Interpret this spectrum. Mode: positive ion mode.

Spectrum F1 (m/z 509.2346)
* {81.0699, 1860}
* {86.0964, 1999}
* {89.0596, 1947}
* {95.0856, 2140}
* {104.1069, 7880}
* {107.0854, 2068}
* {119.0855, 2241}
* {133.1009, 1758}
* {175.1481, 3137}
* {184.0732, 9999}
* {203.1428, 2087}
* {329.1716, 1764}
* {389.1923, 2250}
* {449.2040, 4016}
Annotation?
Mass differences fit C6H12O6 to 329.1716. Fragments with one fitting formula: 119.0855 C9H11+, 107.0854 C8H11+, 104.1069 C5H14NO+, 95.0856 C7H11+, 89.0596 C4H9O2+, 86.0964 C5H12N+, 81.0699 C6H9+. Often a marker: 104.1069 (choline), 89.0596 (polyethylene glycol unit); isomers are possible. Observed at 6.1 min.

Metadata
Sample origin: Homo sapiens
Acquired on: Q Exactive
Study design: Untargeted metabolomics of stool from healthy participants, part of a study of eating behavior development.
Run details: extract: ethanol-water (9:1); clinical group: healthy; material: stool; method: C18 RP-UHPLC, Q Exactive, positive mode
Study: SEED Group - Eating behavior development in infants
